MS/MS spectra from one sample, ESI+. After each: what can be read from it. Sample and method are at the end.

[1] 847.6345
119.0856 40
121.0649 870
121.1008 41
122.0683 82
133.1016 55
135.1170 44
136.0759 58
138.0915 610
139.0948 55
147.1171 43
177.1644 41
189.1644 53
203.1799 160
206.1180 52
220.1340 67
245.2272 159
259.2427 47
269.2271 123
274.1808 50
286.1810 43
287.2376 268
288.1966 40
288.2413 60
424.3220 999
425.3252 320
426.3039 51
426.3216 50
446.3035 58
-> The ion at 424.3220 would be the monomer if this is a proton-bound dimer. By mass alone: 138.0915 C8H12NO+, 136.0759 C8H10NO+, 133.1016 C10H13+, 121.0649 C8H9O+. Retention 500 s.

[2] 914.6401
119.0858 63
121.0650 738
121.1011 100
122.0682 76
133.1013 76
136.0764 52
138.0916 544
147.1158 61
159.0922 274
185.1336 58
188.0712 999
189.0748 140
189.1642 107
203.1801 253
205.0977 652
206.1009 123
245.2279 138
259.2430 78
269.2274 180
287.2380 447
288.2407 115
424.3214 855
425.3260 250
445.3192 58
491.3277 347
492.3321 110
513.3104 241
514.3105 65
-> By mass alone: 159.0922 C10H11N2+, 138.0916 C8H12NO+, 136.0764 C8H10NO+, 133.1013 C10H13+, 121.1011 C9H13+, 121.0650 C8H9O+, 119.0858 C9H11+. Often a marker: 159.0922 (tryptophan immonium); isomers are possible. Retention 500 s.

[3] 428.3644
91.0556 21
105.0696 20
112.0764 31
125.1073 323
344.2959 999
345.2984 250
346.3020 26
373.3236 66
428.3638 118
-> Ion formula probably C27H46N3O+. (p = 0.67). Retention 510 s.
Assigned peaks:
  125.1073 C7H13N2+
  344.2959 C23H38NO+ loss of C4H8N2
  428.3638 C27H46N3O+ precursor

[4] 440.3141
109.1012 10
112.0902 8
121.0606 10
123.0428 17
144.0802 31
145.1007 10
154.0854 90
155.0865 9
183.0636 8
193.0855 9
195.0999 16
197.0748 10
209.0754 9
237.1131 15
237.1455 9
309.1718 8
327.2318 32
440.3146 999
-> Likely formula C26H43NO3 ([M+Na]+, ion C26H43NNaO3+). Class: Carboxylic acids and derivatives. This ion alone may not settle the call. (p = 0.90). Retention 511 s.
Assigned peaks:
  109.1012 C8H13+
  123.0428 C5H8NaO2+
  145.1007 C11H13+
  193.0855 C11H13O3+
  195.0999 C9H16NaO3+
  237.1455 C12H22NaO3+
  327.2318 C22H31O2+ loss of C4H12NNaO
  440.3146 C26H43NNaO3+ precursor

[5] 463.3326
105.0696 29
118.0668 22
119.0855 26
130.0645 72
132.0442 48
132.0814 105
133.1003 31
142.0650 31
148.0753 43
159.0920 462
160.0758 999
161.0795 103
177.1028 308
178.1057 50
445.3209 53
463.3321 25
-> Tentatively the lipid FA 20:4 amide of serotonin (C30H42N2O2, [M+H]+). (p = 0.61). Retention 515 s.
Assigned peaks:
  130.0645 C9H8N+
  132.0442 C8H6NO+
  132.0814 C9H10N+
  148.0753 C9H10NO+
  159.0920 C10H11N2+
  160.0758 C10H10NO+
  177.1028 C10H13N2O+
  445.3209 C30H41N2O+ loss of H2O
  463.3321 C30H43N2O2+ precursor

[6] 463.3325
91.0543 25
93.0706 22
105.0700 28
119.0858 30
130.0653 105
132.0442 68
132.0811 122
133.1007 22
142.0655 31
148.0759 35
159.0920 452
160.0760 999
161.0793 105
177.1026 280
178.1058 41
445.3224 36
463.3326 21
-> Tentatively the lipid FA 20:4 amide of serotonin (C30H42N2O2, [M+H]+). (p = 0.61). Retention 517 s.
Assigned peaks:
  130.0653 C9H8N+
  132.0442 C8H6NO+
  132.0811 C9H10N+
  159.0920 C10H11N2+
  160.0760 C10H10NO+
  177.1026 C10H13N2O+
  463.3326 C30H43N2O2+ precursor

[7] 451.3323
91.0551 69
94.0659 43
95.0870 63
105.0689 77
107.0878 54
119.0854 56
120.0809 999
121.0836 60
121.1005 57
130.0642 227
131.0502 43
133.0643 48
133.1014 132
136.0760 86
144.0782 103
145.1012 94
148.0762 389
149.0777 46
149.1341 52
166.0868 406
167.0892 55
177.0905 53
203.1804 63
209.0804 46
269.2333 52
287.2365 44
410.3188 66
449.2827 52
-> Ion formula probably C29H43N2O2+. (p = 0.52). Retention 522 s.
Assigned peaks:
  91.0551 C7H7+
  94.0659 C6H8N+
  119.0854 C9H11+
  120.0809 C8H10N+
  121.1005 C9H13+
  131.0502 C9H7O+
  133.0643 C9H9O+
  133.1014 C10H13+
  136.0760 C8H10NO+
  145.1012 C11H13+
  148.0762 C9H10NO+
  166.0868 C9H12NO2+
  177.0905 C11H13O2+
  203.1804 C15H23+
  287.2365 C20H31O+ loss of C9H12N2O
Ranked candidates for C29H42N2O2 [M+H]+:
  CCCCCC=CCC=CCC=CCC=CCCCC(=O)NC(Cc1ccccc1)C(N)=O (in silico) 10%
  other 90%

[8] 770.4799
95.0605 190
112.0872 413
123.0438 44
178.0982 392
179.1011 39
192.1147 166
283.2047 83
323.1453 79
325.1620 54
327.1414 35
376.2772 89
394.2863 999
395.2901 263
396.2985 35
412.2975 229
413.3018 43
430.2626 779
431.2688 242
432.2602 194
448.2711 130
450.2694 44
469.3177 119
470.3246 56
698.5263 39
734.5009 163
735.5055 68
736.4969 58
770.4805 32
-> Neutral losses: HCl to 734.5009. By mass alone: 112.0872 C5H10N3+, 95.0605 C5H7N2+. Retention 526 s.

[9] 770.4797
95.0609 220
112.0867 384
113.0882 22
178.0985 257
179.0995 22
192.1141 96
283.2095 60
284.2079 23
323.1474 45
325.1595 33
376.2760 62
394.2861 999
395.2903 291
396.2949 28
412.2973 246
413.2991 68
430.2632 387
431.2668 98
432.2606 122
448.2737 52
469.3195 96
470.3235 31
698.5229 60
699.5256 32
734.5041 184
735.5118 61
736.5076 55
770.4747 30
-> Neutral losses: HCl to 734.5041. By mass alone: 112.0867 C5H10N3+, 95.0609 C5H7N2+. Retention 528 s.

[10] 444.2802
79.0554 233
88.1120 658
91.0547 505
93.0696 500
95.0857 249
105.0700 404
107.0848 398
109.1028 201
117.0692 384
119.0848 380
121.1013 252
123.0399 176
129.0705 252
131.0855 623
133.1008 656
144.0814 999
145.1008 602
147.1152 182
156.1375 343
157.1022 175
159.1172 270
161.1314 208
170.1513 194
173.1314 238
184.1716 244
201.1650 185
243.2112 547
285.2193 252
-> By mass alone: 159.1172 C12H15+, 145.1008 C11H13+, 133.1008 C10H13+, 131.0855 C10H11+, 129.0705 C10H9+, 121.1013 C9H13+, 105.0700 C8H9+, 95.0857 C7H11+, 93.0696 C7H9+, 91.0547 C7H7+, 88.1120 C5H14N+. Often a marker: 91.0547 (benzyl or tropylium); isomers are possible. Retention 544 s.

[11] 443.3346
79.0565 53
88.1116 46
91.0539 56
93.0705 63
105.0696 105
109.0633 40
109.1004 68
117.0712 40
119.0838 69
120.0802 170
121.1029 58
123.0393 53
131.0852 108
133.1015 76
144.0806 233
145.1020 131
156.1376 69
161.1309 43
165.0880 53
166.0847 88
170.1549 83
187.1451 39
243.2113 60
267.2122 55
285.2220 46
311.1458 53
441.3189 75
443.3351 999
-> By mass alone: 133.1015 C10H13+, 131.0852 C10H11+, 105.0696 C8H9+, 93.0705 C7H9+, 91.0539 C7H7+, 88.1116 C5H14N+. Often a marker: 91.0539 (benzyl or tropylium); isomers are possible. Retention 547 s.

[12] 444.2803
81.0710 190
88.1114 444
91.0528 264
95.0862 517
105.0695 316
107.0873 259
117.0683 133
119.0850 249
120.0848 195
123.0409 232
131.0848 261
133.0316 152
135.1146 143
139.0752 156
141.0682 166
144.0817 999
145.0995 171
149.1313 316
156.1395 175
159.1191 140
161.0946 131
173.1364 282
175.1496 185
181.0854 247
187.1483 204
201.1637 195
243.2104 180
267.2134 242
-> By mass alone: 105.0695 C8H9+, 95.0862 C7H11+. Retention 549 s.

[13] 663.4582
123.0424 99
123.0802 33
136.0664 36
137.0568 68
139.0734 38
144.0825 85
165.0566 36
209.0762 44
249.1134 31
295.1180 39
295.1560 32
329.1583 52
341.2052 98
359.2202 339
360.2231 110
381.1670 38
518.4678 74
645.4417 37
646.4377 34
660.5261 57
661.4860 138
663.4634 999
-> Ion formula probably C40H64NaO6+. This scan alone may not settle the call. Retention 553 s.

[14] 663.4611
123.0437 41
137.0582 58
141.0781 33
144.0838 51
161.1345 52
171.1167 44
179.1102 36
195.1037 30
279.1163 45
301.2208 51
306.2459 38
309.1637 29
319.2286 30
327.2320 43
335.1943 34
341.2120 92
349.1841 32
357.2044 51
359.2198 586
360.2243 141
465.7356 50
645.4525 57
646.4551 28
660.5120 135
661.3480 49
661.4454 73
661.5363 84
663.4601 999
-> Ion formula probably C40H64NaO6+. (p = 0.87). Retention 555 s.
Assigned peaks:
  123.0437 C7H7O2+
  137.0582 C6H10NaO2+
  171.1167 C13H15+
  279.1163 C22H15+
  309.1637 C24H21+
  327.2320 C22H31O2+
  341.2120 C22H29O3+
  357.2044 C20H30NaO4+
  359.2198 C20H32NaO4+
  663.4601 C40H64NaO6+ precursor

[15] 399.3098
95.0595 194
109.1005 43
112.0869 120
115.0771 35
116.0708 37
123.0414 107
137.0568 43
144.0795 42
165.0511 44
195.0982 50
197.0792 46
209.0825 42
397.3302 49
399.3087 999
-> By mass alone: 116.0708 C5H10NO2+, 112.0869 C5H10N3+. Retention 558 s.

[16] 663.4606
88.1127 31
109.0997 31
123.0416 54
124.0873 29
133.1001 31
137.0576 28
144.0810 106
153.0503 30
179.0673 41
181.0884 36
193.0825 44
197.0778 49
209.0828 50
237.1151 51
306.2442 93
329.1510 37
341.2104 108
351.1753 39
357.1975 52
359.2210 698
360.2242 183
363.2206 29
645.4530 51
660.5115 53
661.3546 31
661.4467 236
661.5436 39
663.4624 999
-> Ion formula probably C40H64NaO6+. This scan alone may not settle the call. (p = 0.85). Retention 559 s.
Assigned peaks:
  123.0416 C5H8NaO2+
  137.0576 C6H10NaO2+
  179.0673 C8H12NaO3+
  197.0778 C8H14NaO4+
  663.4624 C40H64NaO6+ precursor

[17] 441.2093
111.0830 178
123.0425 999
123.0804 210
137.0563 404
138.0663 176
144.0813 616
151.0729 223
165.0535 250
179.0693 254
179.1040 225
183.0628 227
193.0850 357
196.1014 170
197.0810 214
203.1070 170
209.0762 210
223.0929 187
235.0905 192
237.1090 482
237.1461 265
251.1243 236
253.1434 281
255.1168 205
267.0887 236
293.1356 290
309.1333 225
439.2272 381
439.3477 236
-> By mass alone: 138.0663 C6H8N3O+, 123.0804 C8H11O+. Retention 570 s.

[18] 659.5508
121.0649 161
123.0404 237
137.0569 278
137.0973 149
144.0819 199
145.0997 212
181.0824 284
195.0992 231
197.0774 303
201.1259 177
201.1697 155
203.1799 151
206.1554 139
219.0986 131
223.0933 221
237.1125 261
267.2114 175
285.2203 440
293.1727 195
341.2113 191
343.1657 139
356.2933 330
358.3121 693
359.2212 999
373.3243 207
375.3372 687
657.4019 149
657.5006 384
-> By mass alone: 121.0649 C8H9O+. Retention 576 s.

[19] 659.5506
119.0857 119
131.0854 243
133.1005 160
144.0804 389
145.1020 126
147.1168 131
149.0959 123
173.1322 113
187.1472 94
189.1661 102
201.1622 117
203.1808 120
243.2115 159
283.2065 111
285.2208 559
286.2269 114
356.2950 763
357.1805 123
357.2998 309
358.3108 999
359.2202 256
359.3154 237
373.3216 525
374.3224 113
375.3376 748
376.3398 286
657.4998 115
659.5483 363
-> By mass alone: 173.1322 C13H17+, 149.0959 C10H13O+, 147.1168 C11H15+, 145.1020 C11H13+, 131.0854 C10H11+, 119.0857 C9H11+. Retention 579 s.

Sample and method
Mass spectrometer: maXis
Run type: standard
Method: LC-MS/MS positive mode, maXis Q-ToF
Material: synthetic N-acyl amide mixture from C20:4 fatty acid
Data set: Synthetic mixtures of acyl amides
